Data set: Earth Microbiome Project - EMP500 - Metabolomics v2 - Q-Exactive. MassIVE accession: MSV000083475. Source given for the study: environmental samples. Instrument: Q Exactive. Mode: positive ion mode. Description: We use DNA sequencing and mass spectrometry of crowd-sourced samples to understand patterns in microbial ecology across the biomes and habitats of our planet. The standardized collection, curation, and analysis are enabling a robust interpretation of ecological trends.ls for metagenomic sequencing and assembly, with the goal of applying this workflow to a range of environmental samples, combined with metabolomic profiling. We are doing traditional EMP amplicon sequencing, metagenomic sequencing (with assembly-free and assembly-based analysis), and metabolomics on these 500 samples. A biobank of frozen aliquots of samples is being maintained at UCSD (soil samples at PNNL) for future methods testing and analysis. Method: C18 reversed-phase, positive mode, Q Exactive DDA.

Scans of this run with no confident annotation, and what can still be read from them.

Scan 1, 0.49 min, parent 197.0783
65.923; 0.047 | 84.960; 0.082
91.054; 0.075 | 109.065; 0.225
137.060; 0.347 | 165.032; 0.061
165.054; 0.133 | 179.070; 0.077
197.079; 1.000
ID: Main product ions: 137.060 C8H9O2+, 109.065 C7H9O+. Tentative composition C8H14NaO4+. (p = 0.50).
Ranked candidates for C8H14O4 [M+Na]+: Suberic acid, O=C(O)CCCCCCC(=O)O 16%; something else 84%

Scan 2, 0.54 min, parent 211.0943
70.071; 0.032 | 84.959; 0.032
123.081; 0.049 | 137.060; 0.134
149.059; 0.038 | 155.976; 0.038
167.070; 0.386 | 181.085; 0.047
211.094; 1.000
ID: Losses from the precursor: CH2O to 181.085. Small ions: 137.060 C8H9O2+. No confident formula. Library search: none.

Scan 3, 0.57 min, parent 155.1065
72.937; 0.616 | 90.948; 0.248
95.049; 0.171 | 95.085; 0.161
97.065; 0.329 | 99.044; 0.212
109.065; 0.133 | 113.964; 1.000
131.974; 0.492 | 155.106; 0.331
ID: Losses from the precursor: C2H6O to 109.065, C4H8 to 99.044, C2H4O2 to 95.085. C9H15O2+; most likely C9H14O2 as [M+H]+. No structure assigned. Much of the strong signal is not assigned to this ion.

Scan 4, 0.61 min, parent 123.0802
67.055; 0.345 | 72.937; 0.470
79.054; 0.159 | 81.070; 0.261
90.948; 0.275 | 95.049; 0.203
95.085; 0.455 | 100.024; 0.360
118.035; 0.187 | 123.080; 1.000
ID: Losses from the precursor: CO to 95.085, C2H4 to 95.049, C2H2O to 81.070. Assigned ions: 95.085 C7H11+, 95.049 C6H7O+, 81.070 C6H9+, 67.055 C5H7+. Ion formula C8H11O+; adduct and structure open. (p = 1.00)

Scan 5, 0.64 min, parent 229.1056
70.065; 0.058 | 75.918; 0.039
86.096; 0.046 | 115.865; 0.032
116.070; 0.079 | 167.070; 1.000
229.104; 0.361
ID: Small ions: 70.065 C4H8N+. No confident formula. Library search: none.

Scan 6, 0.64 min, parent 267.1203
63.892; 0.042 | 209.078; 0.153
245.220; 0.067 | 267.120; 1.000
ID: Tentative composition C12H20NaO5+. (p = 0.71)

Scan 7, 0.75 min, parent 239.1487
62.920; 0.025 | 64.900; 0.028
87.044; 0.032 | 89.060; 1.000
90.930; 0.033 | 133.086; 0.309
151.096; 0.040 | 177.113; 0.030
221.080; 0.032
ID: Peaks explained: 151.096 C6H15O4+, 133.086 C6H13O3+, 89.060 C4H9O2+. [M+H]+ of C10H22O6, probably pentaethylene glycol, OCCOCCOCCOCCOCCO. Likely class: Organooxygen compounds. (p = 0.89).
Ranked candidates for C10H22O6 [M+H]+: pentaethylene glycol, OCCOCCOCCOCCOCCO 89%; something else 11%

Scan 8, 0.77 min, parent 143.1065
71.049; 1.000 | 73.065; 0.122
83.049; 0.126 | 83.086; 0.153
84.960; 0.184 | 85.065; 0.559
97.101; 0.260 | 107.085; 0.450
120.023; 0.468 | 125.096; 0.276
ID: Losses from the precursor: H2O to 125.096, 2 H2O to 107.085, CH2O2 to 97.101, C2H4O2 to 83.086. Assigned ions: 125.096 C8H13O+, 107.085 C8H11+, 97.101 C7H13+, 85.065 C5H9O+, 83.086 C6H11+, 71.049 C4H7O+. C8H15O2+; most likely C8H14O2 as [M+H]+. No structure assigned. (p = 0.87)

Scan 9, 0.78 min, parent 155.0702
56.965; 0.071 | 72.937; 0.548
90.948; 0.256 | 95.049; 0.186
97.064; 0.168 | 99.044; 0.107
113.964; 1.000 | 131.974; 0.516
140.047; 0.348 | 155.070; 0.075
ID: Losses from the precursor: C2H4O2 to 95.049. Assigned ions: 97.064 C6H9O+, 95.049 C6H7O+. Ion formula C8H11O3+; adduct and structure open. May be an in-source fragment. Much of the strong signal is not assigned to this ion.

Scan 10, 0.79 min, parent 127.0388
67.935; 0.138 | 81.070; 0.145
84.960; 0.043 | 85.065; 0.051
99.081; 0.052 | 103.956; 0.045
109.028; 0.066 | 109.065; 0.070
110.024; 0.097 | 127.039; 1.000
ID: Losses from the precursor: H2O to 109.028. Ion formula C6H7O3+; adduct and structure open.

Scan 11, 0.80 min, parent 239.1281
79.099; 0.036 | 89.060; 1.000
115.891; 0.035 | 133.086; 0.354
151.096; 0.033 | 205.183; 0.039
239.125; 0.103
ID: C13H19O4+; most likely C13H18O4 as [M+H]+. No structure assigned. A better scan would help confirm this. (p = 0.78)

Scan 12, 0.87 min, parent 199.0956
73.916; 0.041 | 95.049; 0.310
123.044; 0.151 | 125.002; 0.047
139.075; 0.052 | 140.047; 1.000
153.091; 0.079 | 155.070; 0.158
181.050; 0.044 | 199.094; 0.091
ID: Small ions: 155.070 C8H11O3+, 123.044 C7H7O2+, 95.049 C6H7O+. No confident formula. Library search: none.

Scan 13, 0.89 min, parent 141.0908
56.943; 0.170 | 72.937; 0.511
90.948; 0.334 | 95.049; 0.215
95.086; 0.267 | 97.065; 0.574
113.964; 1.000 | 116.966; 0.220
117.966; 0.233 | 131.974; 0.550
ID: Losses from the precursor: CH2O2 to 95.086, C2H6O to 95.049. Assigned ions: 97.065 C6H9O+, 95.086 C7H11+, 95.049 C6H7O+. Ion formula C8H13O2+; adduct and structure open. Much of the strong signal is not assigned to this ion.

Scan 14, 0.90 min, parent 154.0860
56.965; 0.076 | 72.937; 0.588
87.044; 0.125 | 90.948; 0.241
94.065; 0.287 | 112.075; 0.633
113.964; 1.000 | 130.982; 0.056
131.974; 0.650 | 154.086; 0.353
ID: Losses from the precursor: C2H2O to 112.075, C2H4O2 to 94.065. Fragment formulas: 112.075 C6H10NO+, 94.065 C6H8N+. Ion formula C8H12NO2+; adduct and structure open. Much of the strong signal is not assigned to this ion.

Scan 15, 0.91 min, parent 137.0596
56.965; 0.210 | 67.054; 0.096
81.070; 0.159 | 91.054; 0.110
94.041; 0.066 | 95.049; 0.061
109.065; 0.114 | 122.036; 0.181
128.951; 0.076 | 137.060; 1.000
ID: Losses from the precursor: CO to 109.065, C2H2O to 95.049, CH2O2 to 91.054. Main product ions: 109.065 C7H9O+, 91.054 C7H7+, 81.070 C6H9+, 67.054 C5H7+. Ion formula C8H9O2+; adduct and structure open. (p = 0.99)

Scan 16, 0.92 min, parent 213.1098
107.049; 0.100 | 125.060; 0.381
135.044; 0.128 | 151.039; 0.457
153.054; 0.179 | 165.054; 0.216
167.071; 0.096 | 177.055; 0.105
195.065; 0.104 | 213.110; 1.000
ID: Small ions: 167.071 C9H11O3+, 153.054 C8H9O3+, 107.049 C7H7O+. No confident formula. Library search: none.

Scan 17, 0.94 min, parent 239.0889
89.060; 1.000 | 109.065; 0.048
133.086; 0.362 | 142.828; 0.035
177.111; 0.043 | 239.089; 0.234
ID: Tentative composition C10H16NaO5+. This spectrum alone may not be enough to confirm it. (p = 0.72)

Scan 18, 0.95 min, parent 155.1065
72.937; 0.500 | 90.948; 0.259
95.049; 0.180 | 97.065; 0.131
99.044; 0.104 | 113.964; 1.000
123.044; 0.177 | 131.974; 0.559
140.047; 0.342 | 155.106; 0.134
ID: Losses from the precursor: C4H8 to 99.044. Fragment formulas: 99.044 C5H7O2+, 97.065 C6H9O+, 95.049 C6H7O+. C9H15O2+; most likely C9H14O2 as [M+H]+. No structure assigned. Much of the strong signal is not assigned to this ion.

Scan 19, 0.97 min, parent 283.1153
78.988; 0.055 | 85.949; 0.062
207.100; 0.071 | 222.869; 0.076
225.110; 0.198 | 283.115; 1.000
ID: Ion formula C12H20NaO6+; adduct and structure open.

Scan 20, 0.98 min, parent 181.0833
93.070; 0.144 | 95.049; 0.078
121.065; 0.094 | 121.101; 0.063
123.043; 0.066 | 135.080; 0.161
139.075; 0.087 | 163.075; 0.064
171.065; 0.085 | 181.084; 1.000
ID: Tentative composition C8H14NaO3+. A better scan would help confirm this. (p = 0.85)

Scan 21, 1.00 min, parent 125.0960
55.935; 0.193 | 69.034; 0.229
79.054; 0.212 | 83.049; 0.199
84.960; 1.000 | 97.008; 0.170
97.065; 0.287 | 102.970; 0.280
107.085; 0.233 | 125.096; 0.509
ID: Losses from the precursor: H2O to 107.085, C2H4 to 97.065, C2H6O to 79.054, C4H8 to 69.034. Fragments: 107.085 C8H11+, 97.065 C6H9O+, 69.034 C4H5O+. C8H13O+; most likely C8H12O as [M+H]+. No structure assigned.

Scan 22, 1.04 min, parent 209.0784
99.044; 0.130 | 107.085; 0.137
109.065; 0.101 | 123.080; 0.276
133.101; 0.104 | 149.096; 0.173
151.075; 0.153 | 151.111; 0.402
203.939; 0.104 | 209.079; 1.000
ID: Peaks explained: 151.075 C9H11O2+, 123.080 C8H11O+, 109.065 C7H9O+, 107.085 C8H11+, 99.044 C5H7O2+. Tentative composition C9H14NaO4+. (p = 0.56)

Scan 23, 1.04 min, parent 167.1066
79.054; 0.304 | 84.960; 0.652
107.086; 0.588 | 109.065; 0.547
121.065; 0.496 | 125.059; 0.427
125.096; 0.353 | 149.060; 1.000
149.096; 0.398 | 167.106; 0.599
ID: Losses from the precursor: H2O to 149.096, C3H6 to 125.059, C2H6O to 121.065, C2H4O2 to 107.086. Assigned ions: 149.096 C10H13O+, 125.096 C8H13O+, 125.059 C7H9O2+, 121.065 C8H9O+, 109.065 C7H9O+, 107.086 C8H11+. C10H15O2+; most likely C10H14O2 as [M+H]+. No structure assigned. (p = 0.83)

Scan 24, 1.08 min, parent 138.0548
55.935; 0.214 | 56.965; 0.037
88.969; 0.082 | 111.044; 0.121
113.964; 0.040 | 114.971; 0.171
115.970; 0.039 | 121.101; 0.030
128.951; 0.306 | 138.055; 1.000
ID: Losses from the precursor: HCN to 111.044. Ion formula C7H8NO2+; adduct and structure open. A better scan would help confirm this.

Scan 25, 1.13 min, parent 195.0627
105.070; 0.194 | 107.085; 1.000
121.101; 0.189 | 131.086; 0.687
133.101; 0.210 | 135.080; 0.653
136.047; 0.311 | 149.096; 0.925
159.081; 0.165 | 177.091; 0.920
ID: Tentative composition C8H12NaO4+.

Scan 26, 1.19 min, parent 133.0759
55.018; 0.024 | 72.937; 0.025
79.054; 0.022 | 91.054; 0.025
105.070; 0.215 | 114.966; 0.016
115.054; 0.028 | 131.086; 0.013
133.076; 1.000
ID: Peaks explained: 91.054 C7H7+, 79.054 C6H7+. C8H9N2+; most likely C8H8N2 as [M+H]+. No structure assigned.

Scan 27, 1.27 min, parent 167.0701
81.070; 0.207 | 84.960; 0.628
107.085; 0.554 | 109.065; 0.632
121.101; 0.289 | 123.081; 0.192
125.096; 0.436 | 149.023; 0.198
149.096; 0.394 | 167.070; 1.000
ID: Losses from the precursor: CO2 to 123.081, C3H2O3 to 81.070. Ion formula C9H11O3+; adduct and structure open. A better scan would help confirm this.

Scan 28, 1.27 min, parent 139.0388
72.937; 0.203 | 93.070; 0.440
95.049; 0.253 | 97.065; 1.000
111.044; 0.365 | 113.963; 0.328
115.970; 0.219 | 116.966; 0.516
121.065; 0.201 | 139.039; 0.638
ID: Losses from the precursor: CO to 111.044, CO2 to 95.049. Main product ions: 111.044 C6H7O2+, 95.049 C6H7O+. Tentative composition C7H7O3+. Much of the strong signal is not assigned to this ion.

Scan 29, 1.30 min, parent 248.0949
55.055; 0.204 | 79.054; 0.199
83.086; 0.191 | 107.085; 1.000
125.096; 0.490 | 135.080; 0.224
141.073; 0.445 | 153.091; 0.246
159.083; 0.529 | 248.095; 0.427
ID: Assigned ions: 159.083 C8H15OS+, 141.073 C8H13S+, 125.096 C8H13O+, 107.085 C8H11+. C10H18NO4S+; most likely C10H17NO4S as [M+H]+. No structure assigned. (p = 0.81)

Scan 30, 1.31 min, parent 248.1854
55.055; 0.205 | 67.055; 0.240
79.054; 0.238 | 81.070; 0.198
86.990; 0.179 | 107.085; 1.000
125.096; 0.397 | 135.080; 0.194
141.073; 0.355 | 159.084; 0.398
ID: Assigned ions: 125.096 C8H13O+, 107.085 C8H11+, 67.055 C5H7+. Tentative composition C12H26NO4+. (p = 0.81)

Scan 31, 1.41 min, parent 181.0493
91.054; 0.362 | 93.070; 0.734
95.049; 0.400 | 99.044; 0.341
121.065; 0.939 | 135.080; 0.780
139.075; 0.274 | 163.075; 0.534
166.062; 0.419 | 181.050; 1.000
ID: Losses from the precursor: C3H2O3 to 95.049. Fragments: 99.044 C5H7O2+, 95.049 C6H7O+, 93.070 C7H9+, 91.054 C7H7+. Likely Syringic acid, COc1cc(C(=O)O)cc(OC)c1O or a close isomer (C9H10O5, [M+H-H2O]+). (p = 0.79).
Ranked candidates for C9H10O5 [M+H-H2O]+: Syringic acid, COc1cc(C(=O)O)cc(OC)c1O 49%; 3-Hydroxy-4,5-dimethoxybenzoic acid, COc1cc(C(=O)O)cc(O)c1OC 4%; something else 47%

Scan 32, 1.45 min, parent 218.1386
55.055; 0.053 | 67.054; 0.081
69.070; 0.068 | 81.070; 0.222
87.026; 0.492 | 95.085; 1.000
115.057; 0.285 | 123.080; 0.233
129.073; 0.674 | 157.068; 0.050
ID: Peaks explained: 123.080 C8H11O+, 95.085 C7H11+, 81.070 C6H9+, 69.070 C5H9+, 67.054 C5H7+, 55.055 C4H7+. Tentative composition C10H20NO4+. (p = 0.80)

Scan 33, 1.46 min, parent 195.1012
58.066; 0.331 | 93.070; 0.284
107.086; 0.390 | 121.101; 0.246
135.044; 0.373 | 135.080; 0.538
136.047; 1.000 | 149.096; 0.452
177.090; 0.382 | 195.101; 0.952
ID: Losses from the precursor: H2O to 177.090, CH2O2 to 149.096, C2H4O2 to 135.080. Main product ions: 177.090 C11H13O2+, 149.096 C10H13O+, 135.080 C9H11O+, 135.044 C8H7O2+, 107.086 C8H11+, 93.070 C7H9+. C11H15O3+; most likely C11H14O3 as [M+H]+. No structure assigned. (p = 0.86).
Ranked candidates for C11H14O3 [M+H]+: Galiellalactone, CC1C=C2C(=O)OC3CCC(C1)C23O 18%; Dehydrololiolide, (R)-, CC1(C)CC(=O)CC2(C)OC(=O)C=C12 6%; 4a,5-dimethyl-4,5,6,7-tetrahydroisochromene-1,3-dione, CC1CCC=C2C(=O)OC(=O)CC21C 4%; 8-methyl-2-oxatricyclo[6.3.0.01,5]undecane-3,9-dione, CC12CCC3CC(=O)OC31CCC2=O 3%; something else 69%

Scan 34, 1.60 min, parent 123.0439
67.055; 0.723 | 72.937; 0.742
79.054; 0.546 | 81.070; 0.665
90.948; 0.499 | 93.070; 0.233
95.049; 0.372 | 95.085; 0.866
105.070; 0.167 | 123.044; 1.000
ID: Losses from the precursor: CO to 95.049, CO2 to 79.054. Fragment formulas: 95.049 C6H7O+, 79.054 C6H7+, 67.055 C5H7+. C7H7O2+; most likely C7H6O2 as [M+H]+. No structure assigned.
